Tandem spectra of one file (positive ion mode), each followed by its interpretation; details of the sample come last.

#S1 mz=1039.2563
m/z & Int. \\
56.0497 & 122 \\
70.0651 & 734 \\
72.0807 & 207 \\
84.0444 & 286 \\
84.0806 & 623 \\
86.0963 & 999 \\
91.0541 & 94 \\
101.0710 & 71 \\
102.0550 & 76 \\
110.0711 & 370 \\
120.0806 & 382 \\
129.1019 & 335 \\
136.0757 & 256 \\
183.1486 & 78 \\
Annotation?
Fragments with one fitting formula: 120.0806 C8H10N+, 110.0711 C5H8N3+, 86.0963 C5H12N+, 84.0806 C5H10N+, 70.0651 C4H8N+. Possible markers: 120.0806 (phenylalanine immonium), 110.0711 (histidine immonium), 86.0963 (leucine or isoleucine immonium). RT 5.5 min.

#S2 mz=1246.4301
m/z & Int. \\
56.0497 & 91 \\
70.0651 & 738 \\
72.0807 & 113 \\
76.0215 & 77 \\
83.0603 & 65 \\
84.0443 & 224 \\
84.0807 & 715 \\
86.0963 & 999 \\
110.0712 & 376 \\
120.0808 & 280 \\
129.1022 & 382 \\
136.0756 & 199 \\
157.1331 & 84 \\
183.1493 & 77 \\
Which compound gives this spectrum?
Fragments with one fitting formula: 129.1022 C6H13N2O+, 110.0712 C5H8N3+, 86.0963 C5H12N+, 84.0807 C5H10N+, 70.0651 C4H8N+. Possible markers: 110.0712 (histidine immonium), 86.0963 (leucine or isoleucine immonium), 84.0807 (lysine or pipecolate immonium). RT 5.5 min.

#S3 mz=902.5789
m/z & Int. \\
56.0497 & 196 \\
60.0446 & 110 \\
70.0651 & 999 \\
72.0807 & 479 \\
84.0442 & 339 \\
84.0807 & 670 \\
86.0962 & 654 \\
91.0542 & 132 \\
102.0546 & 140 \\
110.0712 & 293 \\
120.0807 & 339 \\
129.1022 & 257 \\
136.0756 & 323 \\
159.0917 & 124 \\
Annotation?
Fragments with one fitting formula: 120.0807 C8H10N+, 86.0962 C5H12N+, 84.0807 C5H10N+, 72.0807 C4H10N+, 70.0651 C4H8N+. Possible markers: 120.0807 (phenylalanine immonium), 86.0962 (leucine or isoleucine immonium), 84.0807 (lysine or pipecolate immonium). RT 5.5 min.

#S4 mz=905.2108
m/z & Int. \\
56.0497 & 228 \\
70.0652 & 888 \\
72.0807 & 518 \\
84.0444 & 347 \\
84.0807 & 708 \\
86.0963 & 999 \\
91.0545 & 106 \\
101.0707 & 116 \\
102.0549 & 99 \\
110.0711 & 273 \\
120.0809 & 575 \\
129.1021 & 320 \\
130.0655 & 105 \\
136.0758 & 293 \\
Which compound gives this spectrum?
Fragments with one fitting formula: 120.0809 C8H10N+, 86.0963 C5H12N+, 84.0807 C5H10N+, 72.0807 C4H10N+, 70.0652 C4H8N+. Possible markers: 120.0809 (phenylalanine immonium), 86.0963 (leucine or isoleucine immonium), 84.0807 (lysine or pipecolate immonium). RT 5.4 min.

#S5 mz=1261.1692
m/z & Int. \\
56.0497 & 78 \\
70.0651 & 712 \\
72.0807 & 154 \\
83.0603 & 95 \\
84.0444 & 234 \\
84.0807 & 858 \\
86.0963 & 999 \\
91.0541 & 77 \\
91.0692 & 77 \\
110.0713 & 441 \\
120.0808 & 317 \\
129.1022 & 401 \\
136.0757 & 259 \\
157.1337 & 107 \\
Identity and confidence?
Fragments with one fitting formula: 129.1022 C6H13N2O+, 110.0713 C5H8N3+, 86.0963 C5H12N+, 84.0807 C5H10N+, 70.0651 C4H8N+. Possible markers: 110.0713 (histidine immonium), 86.0963 (leucine or isoleucine immonium), 84.0807 (lysine or pipecolate immonium). RT 5.4 min.

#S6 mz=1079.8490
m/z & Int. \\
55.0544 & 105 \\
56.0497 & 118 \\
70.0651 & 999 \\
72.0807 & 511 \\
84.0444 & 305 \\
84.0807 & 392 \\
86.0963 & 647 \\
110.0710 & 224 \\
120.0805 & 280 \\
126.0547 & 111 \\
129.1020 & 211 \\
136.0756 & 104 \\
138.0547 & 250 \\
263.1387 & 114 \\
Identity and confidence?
Fragments with one fitting formula: 86.0963 C5H12N+, 84.0807 C5H10N+, 84.0444 C4H6NO+, 72.0807 C4H10N+, 70.0651 C4H8N+. Possible markers: 86.0963 (leucine or isoleucine immonium), 84.0807 (lysine or pipecolate immonium), 84.0444 (glutamate or glutamine fragment). RT 5.4 min.

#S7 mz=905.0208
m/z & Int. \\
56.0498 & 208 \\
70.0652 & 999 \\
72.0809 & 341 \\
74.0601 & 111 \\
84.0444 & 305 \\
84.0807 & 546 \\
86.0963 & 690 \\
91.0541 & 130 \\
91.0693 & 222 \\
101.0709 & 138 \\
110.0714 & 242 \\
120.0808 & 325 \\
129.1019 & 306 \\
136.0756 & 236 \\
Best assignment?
Fragments with one fitting formula: 120.0808 C8H10N+, 86.0963 C5H12N+, 84.0807 C5H10N+, 72.0809 C4H10N+, 70.0652 C4H8N+. Possible markers: 120.0808 (phenylalanine immonium), 86.0963 (leucine or isoleucine immonium), 84.0807 (lysine or pipecolate immonium). RT 5.4 min.

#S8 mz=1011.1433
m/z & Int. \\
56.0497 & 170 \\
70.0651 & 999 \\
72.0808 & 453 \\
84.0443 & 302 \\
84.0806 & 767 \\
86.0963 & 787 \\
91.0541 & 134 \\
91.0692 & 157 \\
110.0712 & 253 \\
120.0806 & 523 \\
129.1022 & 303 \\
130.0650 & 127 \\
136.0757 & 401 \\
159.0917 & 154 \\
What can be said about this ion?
Fragments with one fitting formula: 120.0806 C8H10N+, 86.0963 C5H12N+, 84.0806 C5H10N+, 72.0808 C4H10N+, 70.0651 C4H8N+. Possible markers: 120.0806 (phenylalanine immonium), 86.0963 (leucine or isoleucine immonium), 84.0806 (lysine or pipecolate immonium). RT 5.5 min.

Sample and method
Organism or sample type: Mus musculus
Mass spectrometer: Q Exactive
Study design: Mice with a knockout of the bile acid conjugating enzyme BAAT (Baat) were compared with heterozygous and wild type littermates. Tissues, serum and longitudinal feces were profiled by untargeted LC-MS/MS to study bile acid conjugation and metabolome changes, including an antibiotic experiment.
Genotype: Baat knockout
Extract: 70% methanol
Material: feces
Title: BAAT knockout mouse metabolome
